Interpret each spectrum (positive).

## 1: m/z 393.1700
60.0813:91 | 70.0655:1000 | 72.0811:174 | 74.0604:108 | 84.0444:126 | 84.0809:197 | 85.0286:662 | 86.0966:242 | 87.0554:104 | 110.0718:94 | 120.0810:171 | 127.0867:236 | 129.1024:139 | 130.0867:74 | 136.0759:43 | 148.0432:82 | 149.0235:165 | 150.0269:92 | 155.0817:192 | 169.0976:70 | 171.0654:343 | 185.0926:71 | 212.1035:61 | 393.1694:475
Best ion formula, uncertain: C16H29N2O7S+. This scan alone may not settle the call. (p = 0.62). Eluted at 0.7 min.
Annotated peaks: 393.1694: C16H29N2O7S+ (precursor); 185.0926: C8H13N2O3+; 171.0654: C8H11O4+; 169.0976: C8H13N2O2+; 155.0817: C7H11N2O2+; 149.0235: C8H5O3+; 148.0432: C5H10NO2S+; 136.0759: C8H10NO+; 130.0867: C6H12NO2+; 129.1024: C6H13N2O+; 127.0867: C6H11N2O+; 120.0810: C8H10N+; 87.0554: C3H7N2O+; 86.0966: C5H12N+; 85.0286: C4H5O2+; 84.0809: C5H10N+; 84.0444: C4H6NO+; 74.0604: C3H8NO+; 72.0811: C4H10N+; 70.0655: C4H8N+; 60.0813: C3H10N+

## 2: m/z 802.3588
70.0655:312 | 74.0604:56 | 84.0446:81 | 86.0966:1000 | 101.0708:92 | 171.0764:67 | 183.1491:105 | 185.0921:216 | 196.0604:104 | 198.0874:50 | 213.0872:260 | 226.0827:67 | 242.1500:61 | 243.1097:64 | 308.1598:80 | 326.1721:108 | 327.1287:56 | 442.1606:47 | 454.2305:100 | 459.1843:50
C32H52N9O15+; most likely C32H51N9O15 as [M+H]+. No structure assigned. (p = 0.76). Eluted at 0.7 min.
Candidates for C32H51N9O15 [M+H]+, with the chance of each: CCC(C)C(NC(=O)C1CCCN1C(=O)C(N)CC(=O)O)C(=O)NC(CCC(N)=O)C(=O)NC(CC(N)=O)C(=O)NC(C(=O)NC(CC(=O)O)C(=O)O)C(C)O (in silico): 0.17; none of these: 0.83
Annotated peaks: 442.1606: C22H24N3O7+; 327.1287: C12H23O10+; 242.1500: C11H20N3O3+; 226.0827: C9H12N3O4+; 213.0872: C9H13N2O4+; 198.0874: C8H12N3O3+; 196.0604: C9H10NO4+; 185.0921: C8H13N2O3+; 183.1491: C10H19N2O+; 171.0764: C7H11N2O3+; 101.0708: C4H9N2O+; 86.0966: C5H12N+; 84.0446: C4H6NO+; 74.0604: C3H8NO+; 70.0655: C4H8N+

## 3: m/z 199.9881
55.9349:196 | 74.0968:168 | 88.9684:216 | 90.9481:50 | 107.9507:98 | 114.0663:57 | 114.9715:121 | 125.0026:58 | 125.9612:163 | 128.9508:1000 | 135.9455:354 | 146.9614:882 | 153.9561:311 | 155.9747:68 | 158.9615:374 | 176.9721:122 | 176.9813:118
Reads as inorganic or metal-containing ion. (p = 0.80). Eluted at 0.7 min.

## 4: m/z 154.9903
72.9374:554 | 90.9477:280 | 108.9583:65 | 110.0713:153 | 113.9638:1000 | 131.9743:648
Reads as inorganic or metal-containing ion. (p = 0.80). Eluted at 0.7 min.

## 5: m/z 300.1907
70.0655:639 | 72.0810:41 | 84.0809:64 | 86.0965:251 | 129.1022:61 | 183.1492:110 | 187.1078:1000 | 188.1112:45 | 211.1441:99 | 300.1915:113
C14H26N3O4+; most likely C14H25N3O4 as [M+H]+. No structure assigned. Likely class: Carboxylic acids and derivatives. (p = 1.00). Eluted at 0.8 min.
Candidates for C14H25N3O4 [M+H]+, with the chance of each: Ile-Pro-Ala, CCC(C)C(N)C(=O)N1CCCC1C(=O)NC(C)C(=O)O: 0.16; Leu-Pro-Ala, CC(C)CC(N)C(=O)N1CCCC1C(=O)NC(C)C(=O)O: 0.11; none of these: 0.73
Annotated peaks: 300.1915: C14H26N3O4+ (precursor); 211.1441: C11H19N2O2+ (C3H7NO2 lost); 187.1078: C8H15N2O3+; 183.1492: C10H19N2O+; 129.1022: C6H13N2O+; 86.0965: C5H12N+; 84.0809: C5H10N+; 72.0810: C4H10N+; 70.0655: C4H8N+

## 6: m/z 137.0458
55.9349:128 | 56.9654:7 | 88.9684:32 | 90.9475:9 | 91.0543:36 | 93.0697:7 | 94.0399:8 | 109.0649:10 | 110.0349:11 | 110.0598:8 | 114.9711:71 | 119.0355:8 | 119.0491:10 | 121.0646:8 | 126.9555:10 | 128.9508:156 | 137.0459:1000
Best ion formula, uncertain: C5H5N4O+. This scan alone may not settle the call. Eluted at 0.8 min.

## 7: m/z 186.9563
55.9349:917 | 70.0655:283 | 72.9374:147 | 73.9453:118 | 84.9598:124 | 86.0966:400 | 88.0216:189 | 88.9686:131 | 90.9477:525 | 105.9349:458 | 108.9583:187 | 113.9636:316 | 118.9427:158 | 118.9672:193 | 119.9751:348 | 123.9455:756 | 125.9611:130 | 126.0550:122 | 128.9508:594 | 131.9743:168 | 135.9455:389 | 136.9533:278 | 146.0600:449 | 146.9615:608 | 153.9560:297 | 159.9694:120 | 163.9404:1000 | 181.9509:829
Reads as inorganic or metal-containing ion. (p = 0.80). Eluted at 0.7 min.

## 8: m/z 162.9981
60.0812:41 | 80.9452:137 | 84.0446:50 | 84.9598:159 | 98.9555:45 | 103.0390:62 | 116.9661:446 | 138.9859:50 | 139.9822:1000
Reads as inorganic or metal-containing ion. This scan alone may not settle the call. (p = 0.78). Eluted at 0.7 min.
